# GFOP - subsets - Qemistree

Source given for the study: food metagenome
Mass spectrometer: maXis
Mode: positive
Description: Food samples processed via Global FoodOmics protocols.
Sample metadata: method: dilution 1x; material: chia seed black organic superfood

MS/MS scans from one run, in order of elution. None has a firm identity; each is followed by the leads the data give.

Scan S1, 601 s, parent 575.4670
strong (>30%): 121.1003 [C9H13+] 135.1157 [C10H15+] 235.0699 277.2155 [C18H29O2+] 573.4987
medium (5-30%): 95.0861 [C7H11+] 107.0847 [C8H11+] 109.1004 [C8H13+] 133.1000 [C10H13+] 145.0988 149.1309 [C11H17+] 173.0710 217.0602 236.0729 259.2055 [C18H27O+] 278.2156 279.2317 [C18H31O2+] 572.4305
Ion formula probably C36H63O5+.

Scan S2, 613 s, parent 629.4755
strong (>30%): 335.2580 [C21H35O3+]
medium (5-30%): 93.0692 [C7H9+] 95.0860 [C7H11+] 107.0852 [C8H11+] 119.0849 [C9H11+] 121.1000 [C9H13+] 135.1144 147.1152 [C11H15+] 149.1293 161.1306 [C12H17+] 187.1480 [C14H19+] 205.1574 [C14H21O+] 259.2051 [C18H27O+] 277.2155 [C18H29O2+] 336.2593 351.2514 [C21H35O4+] 611.4681 [C39H63O5+] 612.4742
Ion C39H65O6+, likely [M+H]+ of C39H64O6; structure open.

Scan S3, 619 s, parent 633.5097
strong (>30%): 95.0851 [C7H11+] 335.2568 [C21H35O3+] 337.2742 [C21H37O3+] 597.4872 [C39H65O4+]
medium (5-30%): 121.1005 [C9H13+] 133.1012 [C10H13+] 135.1162 [C10H15+] 149.1326 [C11H17+] 161.1319 [C12H17+] 245.2262 [C18H29+] 251.0641 261.2212 [C18H29O+] 263.2436 336.2612 338.2757 355.2879 598.4927 615.4953 [C39H67O5+]
Tentatively CCCCCC=CCC=CCCCCCCCC(=O)OCC(COO)OC(=O)CCCCCCCC=CCC=CCCCCC or a related isomer (C39H68O6, [M+H]+). Likely class: Glycerolipids.

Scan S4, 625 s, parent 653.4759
strong (>30%): 653.4756 [C39H66NaO6+ (precursor)]
medium (5-30%): 319.2244 375.2496
weak (<5%): 109.1017 [C8H13+] 135.1140 317.2050 [C18H30NaO3+] 320.2256 335.2573 [C21H35O3+] 336.2600 337.2635 376.2552 651.4675
Ion formula probably C39H66NaO6+.

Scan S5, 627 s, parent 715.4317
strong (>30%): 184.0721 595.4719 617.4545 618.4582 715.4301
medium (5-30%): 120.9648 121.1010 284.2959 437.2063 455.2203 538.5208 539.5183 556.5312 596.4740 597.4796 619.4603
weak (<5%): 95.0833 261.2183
Neutral losses: H3PO4 to 617.4545. Small ions: 121.1010 C9H13+. No formula scored well. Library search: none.

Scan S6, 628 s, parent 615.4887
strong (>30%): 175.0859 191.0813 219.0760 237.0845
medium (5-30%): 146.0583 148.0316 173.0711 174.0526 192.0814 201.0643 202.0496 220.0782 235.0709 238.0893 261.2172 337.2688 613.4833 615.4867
Ion formula probably C39H65O5+. The selected precursor is its M+2 isotope peak.

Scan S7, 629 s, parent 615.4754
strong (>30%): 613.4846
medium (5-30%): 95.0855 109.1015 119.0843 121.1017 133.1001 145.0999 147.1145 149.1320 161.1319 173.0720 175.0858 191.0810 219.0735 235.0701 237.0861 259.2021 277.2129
Small ions: 161.1319 C12H17+, 149.1320 C11H17+, 145.0999 C11H13+, 133.1001 C10H13+, 121.1017 C9H13+, 119.0843 C9H11+, 109.1015 C8H13+, 95.0855 C7H11+. No formula scored well. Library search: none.

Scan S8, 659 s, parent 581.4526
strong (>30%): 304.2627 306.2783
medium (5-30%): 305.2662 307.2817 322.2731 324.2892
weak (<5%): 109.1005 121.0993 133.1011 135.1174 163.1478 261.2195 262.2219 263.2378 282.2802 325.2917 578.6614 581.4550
Ion formula probably C36H62NaO4+. Another ion of the same compound would help confirm this. Some main peaks are unassigned, so the spectrum may be mixed.
